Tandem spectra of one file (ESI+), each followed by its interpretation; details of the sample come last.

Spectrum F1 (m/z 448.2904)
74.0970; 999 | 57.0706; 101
Fragments with one fitting formula: 74.0970 C4H12N+. Tentative formulas, best first: C22H42NO8+ 0.50. tR 547 s.

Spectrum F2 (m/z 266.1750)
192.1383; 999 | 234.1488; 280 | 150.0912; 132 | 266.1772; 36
Ion C15H24NO3+, likely [M+H]+ of C15H23NO3; structure open. tR 552 s.
Peak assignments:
- 150.0912 C9H12NO+
- 192.1383 C12H18NO+ (C3H6O2 lost)
- 234.1488 C14H20NO2+ (CH4O lost)
- 266.1772 C15H24NO3+ (precursor)

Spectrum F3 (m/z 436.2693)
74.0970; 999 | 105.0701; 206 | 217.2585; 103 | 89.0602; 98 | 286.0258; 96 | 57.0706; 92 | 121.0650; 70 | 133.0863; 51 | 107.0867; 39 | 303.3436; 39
The ion is C24H38NO6+. A better scan would help confirm this. tR 549 s.
Peak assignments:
- 57.0706 C4H9+
- 105.0701 C8H9+
- 121.0650 C8H9O+

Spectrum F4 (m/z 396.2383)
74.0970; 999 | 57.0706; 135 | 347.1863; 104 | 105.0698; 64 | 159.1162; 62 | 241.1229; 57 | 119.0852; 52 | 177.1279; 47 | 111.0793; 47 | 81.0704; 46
Tentative composition C21H34NO6+. tR 530 s.
Peak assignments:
- 57.0706 C4H9+
- 74.0970 C4H12N+
- 81.0704 C6H9+
- 105.0698 C8H9+
- 119.0852 C9H11+
- 177.1279 C12H17O+
- 347.1863 C20H27O5+ (CH7NO lost)

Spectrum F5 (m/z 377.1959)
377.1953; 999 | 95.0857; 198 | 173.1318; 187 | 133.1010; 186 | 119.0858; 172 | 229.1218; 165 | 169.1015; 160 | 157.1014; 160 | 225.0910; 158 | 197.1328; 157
Tentative composition C21H29O6+. tR 553 s.
Peak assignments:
- 95.0857 C7H11+
- 119.0858 C9H11+
- 133.1010 C10H13+
- 157.1014 C12H13+
- 169.1015 C13H13+
- 197.1328 C15H17+
- 377.1953 C21H29O6+ (precursor)

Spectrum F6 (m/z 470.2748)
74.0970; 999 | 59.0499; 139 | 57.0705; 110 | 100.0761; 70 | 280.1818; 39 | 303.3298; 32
Tentative formulas, best first: C24H40NO8+ 0.59. Under C24H40NO8+: peaks explained: 59.0499 C3H7O+, 57.0705 C4H9+. tR 531 s.

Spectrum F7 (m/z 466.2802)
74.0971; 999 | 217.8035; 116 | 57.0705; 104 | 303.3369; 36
Tentative formulas, best first: C25H40NO7+ 0.67. Under C25H40NO7+: assigned ions: 74.0971 C4H12N+, 57.0705 C4H9+. tR 540 s.

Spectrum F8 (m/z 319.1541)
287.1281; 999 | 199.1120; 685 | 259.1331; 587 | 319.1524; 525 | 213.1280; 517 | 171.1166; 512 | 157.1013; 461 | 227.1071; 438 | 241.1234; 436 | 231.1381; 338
Losses from the precursor: CH4O to 287.1281, C2H4O2 to 259.1331, C6H10O5 to 157.1013. Tentative formulas, best first: C18H23O5+ 0.75. The first would be C18H22O5 as [M+H]+. Under C18H23O5+: main product ions: 287.1281 C17H19O4+, 259.1331 C16H19O3+, 241.1234 C16H17O2+, 231.1381 C15H19O2+, 227.1071 C15H15O2+, 213.1280 C15H17O+, 199.1120 C14H15O+, 171.1166 C13H15+, 157.1013 C12H13+. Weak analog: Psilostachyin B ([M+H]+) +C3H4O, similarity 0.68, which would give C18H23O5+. tR 530 s.

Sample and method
Source given for the study: environmental samples
Instrument: Q Exactive HF
Preparation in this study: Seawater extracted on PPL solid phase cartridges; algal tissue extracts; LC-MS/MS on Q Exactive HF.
Setting: kelp forest site 2
Material: seawater dissolved organic matter
Water position: Mid_water
Extract: PPL solid phase extraction
Dataset: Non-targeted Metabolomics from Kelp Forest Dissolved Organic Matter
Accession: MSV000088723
